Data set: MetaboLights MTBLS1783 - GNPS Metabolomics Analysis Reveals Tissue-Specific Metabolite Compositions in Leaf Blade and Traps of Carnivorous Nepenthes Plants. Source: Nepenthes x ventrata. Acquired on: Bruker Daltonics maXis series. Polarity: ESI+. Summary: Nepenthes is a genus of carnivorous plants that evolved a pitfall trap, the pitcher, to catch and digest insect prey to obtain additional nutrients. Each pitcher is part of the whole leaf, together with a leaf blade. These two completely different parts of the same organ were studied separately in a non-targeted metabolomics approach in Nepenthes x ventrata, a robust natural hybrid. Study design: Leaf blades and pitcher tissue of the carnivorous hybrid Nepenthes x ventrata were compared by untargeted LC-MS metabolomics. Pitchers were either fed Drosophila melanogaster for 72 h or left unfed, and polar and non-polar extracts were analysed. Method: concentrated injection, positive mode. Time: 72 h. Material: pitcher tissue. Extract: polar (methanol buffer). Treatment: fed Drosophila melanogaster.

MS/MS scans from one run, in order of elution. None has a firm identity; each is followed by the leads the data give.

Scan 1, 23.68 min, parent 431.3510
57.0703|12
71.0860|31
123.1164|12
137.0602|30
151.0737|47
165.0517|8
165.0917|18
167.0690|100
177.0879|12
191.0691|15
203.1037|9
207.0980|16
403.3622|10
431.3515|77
Best ion formula, uncertain: C28H47O3+.

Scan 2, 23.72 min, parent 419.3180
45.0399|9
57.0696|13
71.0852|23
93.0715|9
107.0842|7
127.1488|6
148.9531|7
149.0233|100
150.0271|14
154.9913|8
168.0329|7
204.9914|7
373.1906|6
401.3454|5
C26H43O4+; most likely C26H42O4 as [M+H]+. No structure assigned. Likely class: Benzene and substituted derivatives. This scan alone may not settle the call.
Candidates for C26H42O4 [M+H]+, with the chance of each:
- Diisononyl phthalate, CC(C)CCCCCCOC(=O)c1ccccc1C(=O)OCCCCCCC(C)C: 0.23
- Octyl decyl phthalate, CCCCCCCCCCOC(=O)c1ccccc1C(=O)OCCCCCCCC: 0.04
- bis(4,5-dimethylheptyl) benzene-1,2-dicarboxylate, CCC(C)C(C)CCCOC(=O)c1ccccc1C(=O)OCCCC(C)C(C)CC: 0.03
- none of these: 0.70

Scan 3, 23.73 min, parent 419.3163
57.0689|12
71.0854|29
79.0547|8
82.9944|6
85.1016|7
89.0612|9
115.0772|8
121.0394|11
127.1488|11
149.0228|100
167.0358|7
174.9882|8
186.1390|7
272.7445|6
Fragments: 149.0228 C8H5O3+, 71.0854 C5H11+, 57.0689 C4H9+. C26H43O4+; most likely C26H42O4 as [M+H]+. No structure assigned.

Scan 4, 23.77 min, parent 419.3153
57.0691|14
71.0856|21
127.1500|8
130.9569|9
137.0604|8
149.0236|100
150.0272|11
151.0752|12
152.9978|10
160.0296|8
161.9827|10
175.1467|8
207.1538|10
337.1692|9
Peaks explained: 151.0752 C9H11O2+, 149.0236 C8H5O3+, 71.0856 C5H11+, 57.0691 C4H9+. C26H43O4+; most likely C26H42O4 as [M+H]+. No structure assigned. Likely class: Benzene and substituted derivatives.
Candidates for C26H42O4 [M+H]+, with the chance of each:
- Diisononyl phthalate, CC(C)CCCCCCOC(=O)c1ccccc1C(=O)OCCCCCCC(C)C: 0.07
- Octyl decyl phthalate, CCCCCCCCCCOC(=O)c1ccccc1C(=O)OCCCCCCCC: 0.04
- none of these: 0.89

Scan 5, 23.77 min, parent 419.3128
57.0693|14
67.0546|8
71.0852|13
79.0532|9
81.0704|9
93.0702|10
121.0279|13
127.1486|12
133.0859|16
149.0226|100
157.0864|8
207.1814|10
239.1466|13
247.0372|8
Assigned ions: 149.0226 C8H5O3+, 127.1486 C9H19+, 121.0279 C7H5O2+, 93.0702 C7H9+, 71.0852 C5H11+, 57.0693 C4H9+. C26H43O4+; most likely C26H42O4 as [M+H]+. No structure assigned.
Candidates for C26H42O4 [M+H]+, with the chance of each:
- Diisononyl phthalate, CC(C)CCCCCCOC(=O)c1ccccc1C(=O)OCCCCCCC(C)C: 0.17
- bis(3,7-dimethylocta-1,6-dien-3-yl) hexanedioate, C=CC(C)(CCC=C(C)C)OC(=O)CCCCC(=O)OC(C)(C=C)CCC=C(C)C: 0.05
- CC(=O)OC1CCC2(C)C(CCC3C2CCC2(C)C(C(C)CCC(=O)O)CCC32)C1: 0.03
- none of these: 0.75

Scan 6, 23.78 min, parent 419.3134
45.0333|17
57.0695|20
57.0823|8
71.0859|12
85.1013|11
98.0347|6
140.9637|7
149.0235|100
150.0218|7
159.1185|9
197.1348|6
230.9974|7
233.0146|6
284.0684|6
Fragment formulas: 149.0235 C8H5O3+, 85.1013 C6H13+, 71.0859 C5H11+, 57.0695 C4H9+, 45.0333 C2H5O+. C26H43O4+; most likely C26H42O4 as [M+H]+. No structure assigned.
Candidates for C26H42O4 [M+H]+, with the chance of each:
- Diisononyl phthalate, CC(C)CCCCCCOC(=O)c1ccccc1C(=O)OCCCCCCC(C)C: 0.26
- Octyl decyl phthalate, CCCCCCCCCCOC(=O)c1ccccc1C(=O)OCCCCCCCC: 0.05
- Dinonyl phthalate, CCCCCCCCCOC(=O)c1ccccc1C(=O)OCCCCCCCCC: 0.03
- none of these: 0.66

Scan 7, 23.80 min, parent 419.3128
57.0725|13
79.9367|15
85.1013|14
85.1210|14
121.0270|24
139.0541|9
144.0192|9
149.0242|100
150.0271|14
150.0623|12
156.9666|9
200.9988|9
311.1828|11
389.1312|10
Main product ions: 149.0242 C8H5O3+, 139.0541 C11H7+, 121.0270 C7H5O2+, 85.1013 C6H13+. Tentatively Diisononyl phthalate, CC(C)CCCCCCOC(=O)c1ccccc1C(=O)OCCCCCCC(C)C or a related isomer (C26H42O4, [M+H]+). Likely class: Benzene and substituted derivatives.
Candidates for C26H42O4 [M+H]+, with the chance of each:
- Diisononyl phthalate, CC(C)CCCCCCOC(=O)c1ccccc1C(=O)OCCCCCCC(C)C: 0.09
- Octyl decyl phthalate, CCCCCCCCCCOC(=O)c1ccccc1C(=O)OCCCCCCCC: 0.08
- Dinonyl phthalate, CCCCCCCCCOC(=O)c1ccccc1C(=O)OCCCCCCCCC: 0.03
- none of these: 0.80

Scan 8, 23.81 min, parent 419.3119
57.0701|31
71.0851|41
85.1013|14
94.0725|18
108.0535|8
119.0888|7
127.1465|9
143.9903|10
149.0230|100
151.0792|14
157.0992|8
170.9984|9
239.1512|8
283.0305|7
Assigned ions: 149.0230 C8H5O3+, 127.1465 C9H19+, 85.1013 C6H13+, 71.0851 C5H11+, 57.0701 C4H9+. Best ion formula, uncertain: C26H43O4+.
Candidates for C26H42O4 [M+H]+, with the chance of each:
- Diisononyl phthalate, CC(C)CCCCCCOC(=O)c1ccccc1C(=O)OCCCCCCC(C)C: 0.11
- none of these: 0.89

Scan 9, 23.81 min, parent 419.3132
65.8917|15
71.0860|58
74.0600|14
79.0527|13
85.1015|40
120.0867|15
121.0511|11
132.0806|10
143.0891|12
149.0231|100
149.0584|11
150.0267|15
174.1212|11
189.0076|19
C26H43O4+; most likely C26H42O4 as [M+H]+. No structure assigned. This scan alone may not settle the call.
Candidates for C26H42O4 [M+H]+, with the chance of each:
- Diisononyl phthalate, CC(C)CCCCCCOC(=O)c1ccccc1C(=O)OCCCCCCC(C)C: 0.17
- Octyl decyl phthalate, CCCCCCCCCCOC(=O)c1ccccc1C(=O)OCCCCCCCC: 0.05
- Maxacalcitol, C=C1C(=CC=C2CCCC3(C)C2CCC3C(C)OCCC(C)(C)O)CC(O)CC1O: 0.03
- bis(4,5,5-trimethylhexyl) benzene-1,2-dicarboxylate, CC(CCCOC(=O)c1ccccc1C(=O)OCCCC(C)C(C)(C)C)C(C)(C)C: 0.03
- Dinonyl phthalate, CCCCCCCCCOC(=O)c1ccccc1C(=O)OCCCCCCCCC: 0.03
- none of these: 0.69

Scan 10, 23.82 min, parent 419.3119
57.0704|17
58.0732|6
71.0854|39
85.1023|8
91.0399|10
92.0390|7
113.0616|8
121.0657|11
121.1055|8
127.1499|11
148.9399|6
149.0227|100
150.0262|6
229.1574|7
Small ions: 121.0657 C8H9O+, 85.1023 C6H13+, 71.0854 C5H11+, 57.0704 C4H9+. Ranked ion formulas (unconfirmed): C26H43O4+ 0.32; C24H44NaO4+ 0.08. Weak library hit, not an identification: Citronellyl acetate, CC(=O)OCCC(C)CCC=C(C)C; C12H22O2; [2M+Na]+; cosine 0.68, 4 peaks.

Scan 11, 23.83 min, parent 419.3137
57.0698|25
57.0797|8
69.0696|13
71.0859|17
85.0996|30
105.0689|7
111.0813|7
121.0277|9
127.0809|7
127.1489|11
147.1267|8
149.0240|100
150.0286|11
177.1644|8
Fragments: 149.0240 C8H5O3+, 127.1489 C9H19+, 121.0277 C7H5O2+, 71.0859 C5H11+, 69.0696 C5H9+, 57.0698 C4H9+. C26H43O4+; most likely C26H42O4 as [M+H]+. No structure assigned. Likely class: Benzene and substituted derivatives.
Candidates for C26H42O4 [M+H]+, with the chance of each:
- Diisononyl phthalate, CC(C)CCCCCCOC(=O)c1ccccc1C(=O)OCCCCCCC(C)C: 0.18
- Octyl decyl phthalate, CCCCCCCCCCOC(=O)c1ccccc1C(=O)OCCCCCCCC: 0.04
- bis(4,6-dimethylheptyl) benzene-1,2-dicarboxylate, CC(C)CC(C)CCCOC(=O)c1ccccc1C(=O)OCCCC(C)CC(C)C: 0.04
- none of these: 0.74

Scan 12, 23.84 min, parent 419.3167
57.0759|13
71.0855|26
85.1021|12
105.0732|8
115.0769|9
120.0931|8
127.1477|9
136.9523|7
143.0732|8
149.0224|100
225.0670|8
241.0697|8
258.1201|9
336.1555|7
C26H43O4+; most likely C26H42O4 as [M+H]+. No structure assigned.

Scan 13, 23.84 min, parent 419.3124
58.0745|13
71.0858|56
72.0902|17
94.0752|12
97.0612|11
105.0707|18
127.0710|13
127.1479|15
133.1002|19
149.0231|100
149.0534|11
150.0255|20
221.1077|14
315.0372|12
C26H43O4+; most likely C26H42O4 as [M+H]+. No structure assigned. Likely class: Benzene and substituted derivatives. This scan alone may not settle the call.

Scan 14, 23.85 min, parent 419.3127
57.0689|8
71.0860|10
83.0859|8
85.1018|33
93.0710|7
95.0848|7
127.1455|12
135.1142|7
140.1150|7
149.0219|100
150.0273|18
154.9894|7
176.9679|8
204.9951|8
Fragments: 149.0219 C8H5O3+, 85.1018 C6H13+, 71.0860 C5H11+. Best ion formula, uncertain: C26H43O4+. Likely class: Benzene and substituted derivatives.
Candidates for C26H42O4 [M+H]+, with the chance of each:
- Diisononyl phthalate, CC(C)CCCCCCOC(=O)c1ccccc1C(=O)OCCCCCCC(C)C: 0.10
- none of these: 0.90

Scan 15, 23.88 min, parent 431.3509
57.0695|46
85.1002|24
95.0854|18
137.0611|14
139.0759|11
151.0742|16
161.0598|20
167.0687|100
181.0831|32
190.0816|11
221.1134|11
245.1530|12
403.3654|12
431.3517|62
Assigned ions: 167.0687 C9H11O3+, 85.1002 C6H13+, 57.0695 C4H9+. Best ion formula, uncertain: C28H47O3+.

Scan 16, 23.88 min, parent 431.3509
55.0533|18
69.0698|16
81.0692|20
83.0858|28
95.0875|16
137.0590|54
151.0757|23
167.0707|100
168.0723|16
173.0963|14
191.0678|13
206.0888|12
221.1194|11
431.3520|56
Main product ions: 167.0707 C9H11O3+, 137.0590 C8H9O2+. Best ion formula, uncertain: C28H47O3+.

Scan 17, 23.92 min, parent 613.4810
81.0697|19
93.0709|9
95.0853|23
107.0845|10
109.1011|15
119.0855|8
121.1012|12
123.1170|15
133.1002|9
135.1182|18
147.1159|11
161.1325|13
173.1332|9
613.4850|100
Composition C39H65O5+; not identified further. Likely class: Glycerolipids. This scan alone may not settle the call.

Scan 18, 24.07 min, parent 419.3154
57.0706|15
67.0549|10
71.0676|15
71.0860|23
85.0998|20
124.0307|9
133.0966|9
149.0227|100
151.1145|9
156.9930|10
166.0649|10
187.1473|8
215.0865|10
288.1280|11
Fragment formulas: 149.0227 C8H5O3+, 85.0998 C6H13+, 71.0860 C5H11+, 57.0706 C4H9+. C26H43O4+; most likely C26H42O4 as [M+H]+. No structure assigned. Likely class: Benzene and substituted derivatives.
Candidates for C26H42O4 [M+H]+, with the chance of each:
- Diisononyl phthalate, CC(C)CCCCCCOC(=O)c1ccccc1C(=O)OCCCCCCC(C)C: 0.07
- Octyl decyl phthalate, CCCCCCCCCCOC(=O)c1ccccc1C(=O)OCCCCCCCC: 0.05
- none of these: 0.88

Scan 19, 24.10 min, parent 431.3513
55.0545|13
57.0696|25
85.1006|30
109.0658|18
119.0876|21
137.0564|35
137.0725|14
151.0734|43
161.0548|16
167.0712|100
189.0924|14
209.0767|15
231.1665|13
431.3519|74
Peaks explained: 167.0712 C9H11O3+, 109.0658 C7H9O+, 85.1006 C6H13+, 57.0696 C4H9+. Best ion formula, uncertain: C28H47O3+.

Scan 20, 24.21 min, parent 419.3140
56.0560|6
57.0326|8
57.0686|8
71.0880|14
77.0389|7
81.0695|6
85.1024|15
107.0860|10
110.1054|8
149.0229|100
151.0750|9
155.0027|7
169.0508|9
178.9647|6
Fragment formulas: 149.0229 C8H5O3+, 107.0860 C8H11+. Best ion formula, uncertain: C26H43O4+. Likely class: Benzene and substituted derivatives.
Candidates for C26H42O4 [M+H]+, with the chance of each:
- Maxacalcitol, C=C1C(=CC=C2CCCC3(C)C2CCC3C(C)OCCC(C)(C)O)CC(O)CC1O: 0.09
- Diisononyl phthalate, CC(C)CCCCCCOC(=O)c1ccccc1C(=O)OCCCCCCC(C)C: 0.05
- bis(4,6-dimethylheptyl) benzene-1,2-dicarboxylate, CC(C)CC(C)CCCOC(=O)c1ccccc1C(=O)OCCCC(C)CC(C)C: 0.04
- none of these: 0.82

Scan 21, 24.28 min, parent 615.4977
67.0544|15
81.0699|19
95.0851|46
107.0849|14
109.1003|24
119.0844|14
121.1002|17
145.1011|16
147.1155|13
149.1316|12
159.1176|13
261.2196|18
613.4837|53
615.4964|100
Main product ions: 261.2196 C18H29O+, 109.1003 C8H13+, 95.0851 C7H11+, 81.0699 C6H9+. Composition C39H67O5+; not identified further.

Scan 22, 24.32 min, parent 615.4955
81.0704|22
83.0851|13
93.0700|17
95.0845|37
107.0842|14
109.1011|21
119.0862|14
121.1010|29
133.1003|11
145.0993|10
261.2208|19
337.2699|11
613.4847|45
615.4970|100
Composition C39H67O5+; not identified further.

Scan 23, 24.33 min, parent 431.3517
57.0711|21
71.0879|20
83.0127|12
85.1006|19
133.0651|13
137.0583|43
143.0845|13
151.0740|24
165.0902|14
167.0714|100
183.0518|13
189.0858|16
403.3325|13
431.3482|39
Peaks explained: 165.0902 C10H13O2+, 151.0740 C9H11O2+, 137.0583 C8H9O2+, 85.1006 C6H13+. Best ion formula, uncertain: C28H47O3+.

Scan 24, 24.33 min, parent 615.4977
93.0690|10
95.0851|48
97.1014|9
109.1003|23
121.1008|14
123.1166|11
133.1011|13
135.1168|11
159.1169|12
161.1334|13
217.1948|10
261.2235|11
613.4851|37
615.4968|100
Fragment formulas: 121.1008 C9H13+, 109.1003 C8H13+, 95.0851 C7H11+. Best ion formula, uncertain: C39H67O5+.

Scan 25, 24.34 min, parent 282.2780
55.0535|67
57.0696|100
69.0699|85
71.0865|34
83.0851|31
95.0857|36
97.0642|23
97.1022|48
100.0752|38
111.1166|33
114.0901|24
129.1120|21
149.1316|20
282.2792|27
Fragments: 97.1022 C7H13+, 69.0699 C5H9+, 57.0696 C4H9+, 55.0535 C4H7+. C18H36NO+; most likely C18H35NO as [M+H]+. No structure assigned.

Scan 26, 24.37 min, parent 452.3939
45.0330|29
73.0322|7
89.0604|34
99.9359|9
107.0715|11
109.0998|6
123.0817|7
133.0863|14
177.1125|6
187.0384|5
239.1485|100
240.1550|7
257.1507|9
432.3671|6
Best ion formula, uncertain: C24H54NO6+. This scan alone may not settle the call.
Candidates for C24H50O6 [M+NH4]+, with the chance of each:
- CCCCCCCCCCCCCCOCCOCCOCCOCCOCCO: 0.24
- none of these: 0.76

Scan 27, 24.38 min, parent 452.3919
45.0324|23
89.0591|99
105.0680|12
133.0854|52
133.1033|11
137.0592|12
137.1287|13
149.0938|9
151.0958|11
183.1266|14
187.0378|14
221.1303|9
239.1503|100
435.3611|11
Best ion formula, uncertain: C24H54NO6+. This scan alone may not settle the call.
Candidates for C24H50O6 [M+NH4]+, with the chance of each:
- CCCCCCCCCCCCCCOCCOCCOCCOCCOCCO: 0.24
- none of these: 0.76

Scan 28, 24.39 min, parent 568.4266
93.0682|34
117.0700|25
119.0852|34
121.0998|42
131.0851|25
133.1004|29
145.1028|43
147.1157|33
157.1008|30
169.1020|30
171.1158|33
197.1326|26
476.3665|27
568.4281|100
Small ions: 169.1020 C13H13+, 157.1008 C12H13+, 131.0851 C10H11+, 119.0852 C9H11+, 117.0700 C9H9+. Formula: undetermined. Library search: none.

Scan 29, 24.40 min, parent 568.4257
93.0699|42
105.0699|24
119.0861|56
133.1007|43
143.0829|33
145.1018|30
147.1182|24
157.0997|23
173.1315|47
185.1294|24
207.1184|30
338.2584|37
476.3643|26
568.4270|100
Small ions: 145.1018 C11H13+, 133.1007 C10H13+, 119.0861 C9H11+, 105.0699 C8H9+, 93.0699 C7H9+. Formula: undetermined. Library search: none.
